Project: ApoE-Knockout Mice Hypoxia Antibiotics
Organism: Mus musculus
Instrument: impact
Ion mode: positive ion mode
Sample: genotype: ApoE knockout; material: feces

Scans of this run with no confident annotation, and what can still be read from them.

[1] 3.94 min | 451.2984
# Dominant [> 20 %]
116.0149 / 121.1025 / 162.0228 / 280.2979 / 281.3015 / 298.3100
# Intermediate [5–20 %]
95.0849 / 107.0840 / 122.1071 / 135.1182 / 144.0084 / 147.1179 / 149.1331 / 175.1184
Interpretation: Fragments with one fitting formula: 95.0849 C7H11+.

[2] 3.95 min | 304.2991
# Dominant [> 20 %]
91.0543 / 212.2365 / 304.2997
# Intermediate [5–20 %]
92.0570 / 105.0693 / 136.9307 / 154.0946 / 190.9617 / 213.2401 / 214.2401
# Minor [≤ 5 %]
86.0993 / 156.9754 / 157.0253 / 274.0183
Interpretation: Ion formula C21H38N+; adduct and structure open. A better scan would help confirm this. Confidence 0.97.

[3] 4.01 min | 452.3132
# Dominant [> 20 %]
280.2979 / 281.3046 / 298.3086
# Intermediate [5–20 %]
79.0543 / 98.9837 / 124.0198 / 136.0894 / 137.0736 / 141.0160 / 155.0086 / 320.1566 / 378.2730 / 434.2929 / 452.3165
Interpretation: Ion formula probably C22H47NO6P+.

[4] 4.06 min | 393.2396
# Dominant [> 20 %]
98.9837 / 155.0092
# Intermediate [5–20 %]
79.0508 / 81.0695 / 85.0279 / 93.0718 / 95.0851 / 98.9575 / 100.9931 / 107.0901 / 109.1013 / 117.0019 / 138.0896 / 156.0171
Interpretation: Fragment formulas: 109.1013 C8H13+, 98.9837 H4O4P+, 95.0851 C7H11+, 85.0279 C4H5O2+, 81.0695 C6H9+. Ion formula probably C19H38O6P+.

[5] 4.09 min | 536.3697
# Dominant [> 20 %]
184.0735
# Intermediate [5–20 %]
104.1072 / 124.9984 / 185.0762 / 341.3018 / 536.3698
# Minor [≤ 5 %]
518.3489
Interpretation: A weak lead: LPC 19:1, C27H54NO7P, [M+H]+. Confidence 0.52.

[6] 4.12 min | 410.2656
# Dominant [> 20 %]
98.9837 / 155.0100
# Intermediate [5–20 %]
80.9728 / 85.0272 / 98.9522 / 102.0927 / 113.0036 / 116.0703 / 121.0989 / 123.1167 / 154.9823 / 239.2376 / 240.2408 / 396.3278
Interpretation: Ion formula probably C19H41NO6P+. Confidence 0.56.

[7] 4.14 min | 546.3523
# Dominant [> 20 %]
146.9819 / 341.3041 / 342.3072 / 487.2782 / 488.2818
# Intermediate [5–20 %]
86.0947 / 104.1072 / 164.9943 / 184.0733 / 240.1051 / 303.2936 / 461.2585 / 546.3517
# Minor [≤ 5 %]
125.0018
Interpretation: Precursor loses C3H9N to 487.2782. Fragment formulas: 487.2782 C23H45NaO7P+, 341.3041 C21H41O3+, 146.9819 C2H5NaO4P+, 104.1072 C5H14NO+. Probably LPC 18:0, C26H54NO7P, as [M+Na]+. Confidence 0.75.

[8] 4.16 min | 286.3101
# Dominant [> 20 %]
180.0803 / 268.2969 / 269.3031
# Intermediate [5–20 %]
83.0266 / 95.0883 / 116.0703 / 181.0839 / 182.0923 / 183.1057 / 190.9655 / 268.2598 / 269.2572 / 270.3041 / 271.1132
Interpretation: Ion formula C18H40NO+; adduct and structure open. Much of the strong signal is not assigned to this ion.

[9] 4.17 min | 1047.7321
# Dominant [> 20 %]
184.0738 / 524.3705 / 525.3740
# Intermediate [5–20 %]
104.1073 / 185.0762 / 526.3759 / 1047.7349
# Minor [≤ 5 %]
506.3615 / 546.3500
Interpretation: Assigned ions: 184.0738 C5H15NO4P+, 104.1073 C5H14NO+. Ion formula probably C52H109N2O14P2+.

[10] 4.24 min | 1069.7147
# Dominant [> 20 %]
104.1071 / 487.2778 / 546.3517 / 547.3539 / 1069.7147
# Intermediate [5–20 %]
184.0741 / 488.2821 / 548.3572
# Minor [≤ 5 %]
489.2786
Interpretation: Peaks explained: 184.0741 C5H15NO4P+, 104.1071 C5H14NO+. Ion formula C52H108N2NaO14P2+; adduct and structure open. Much of the strong signal is not assigned to this ion.

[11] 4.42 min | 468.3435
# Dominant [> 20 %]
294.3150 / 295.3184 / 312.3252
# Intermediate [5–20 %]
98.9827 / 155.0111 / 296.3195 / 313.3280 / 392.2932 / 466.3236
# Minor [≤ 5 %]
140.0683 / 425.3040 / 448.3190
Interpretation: Probably LPE O-18:0, C23H50NO6P, as [M+H]+. A better scan would help confirm this. Confidence 0.71.

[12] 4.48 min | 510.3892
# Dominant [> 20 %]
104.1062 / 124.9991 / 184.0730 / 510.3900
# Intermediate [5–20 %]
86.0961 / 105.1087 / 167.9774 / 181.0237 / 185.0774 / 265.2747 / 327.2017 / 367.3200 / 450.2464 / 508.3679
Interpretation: Probably LPC O-18:0, C26H56NO6P, as [M+H]+. Confidence 0.72.

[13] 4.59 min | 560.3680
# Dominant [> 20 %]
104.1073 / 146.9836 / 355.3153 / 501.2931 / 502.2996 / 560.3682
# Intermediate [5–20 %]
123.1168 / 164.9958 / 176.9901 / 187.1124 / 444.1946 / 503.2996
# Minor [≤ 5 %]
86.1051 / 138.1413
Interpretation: A weak lead: LPC 19:0, C27H56NO7P, [M+Na]+. Confidence 0.53.

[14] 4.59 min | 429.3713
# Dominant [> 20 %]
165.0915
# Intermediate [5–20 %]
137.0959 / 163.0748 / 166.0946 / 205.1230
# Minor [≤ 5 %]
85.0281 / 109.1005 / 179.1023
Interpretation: Main product ions: 205.1230 C13H17O2+, 165.0915 C10H13O2+, 163.0748 C10H11O2+, 137.0959 C9H13O+. C29H49O2+; most likely C29H48O2 as [M+H]+. No structure assigned. Confidence 0.81.
Structure candidates for C29H48O2 [M+H]+, most likely first: Cc1c(C)c2c(c(C)c1O)CCC(C)(C=CCC(C)CCCC(C)CCCC(C)C)O2 (19%) | Cc1c(C)c2c(c(C)c1O)CCC(C)(CCCC(C)CCCC(C)CCC1CC1C)O2 (5%) | C=C(C)C(CCC(C)CCCC(C)C)CCC1(C)CCc2c(C)c(O)c(C)c(C)c2O1 (4%) | CCCCCCCCCCCCCC=CCC1(C)CCc2c(C)c(O)c(C)c(C)c2O1 (3%) | something else (69%)

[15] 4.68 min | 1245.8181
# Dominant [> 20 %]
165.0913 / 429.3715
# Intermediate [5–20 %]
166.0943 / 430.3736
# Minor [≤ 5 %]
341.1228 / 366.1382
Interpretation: Ion formula probably C70H117O18+. Likely class: Prenol lipids. Confidence 0.77.
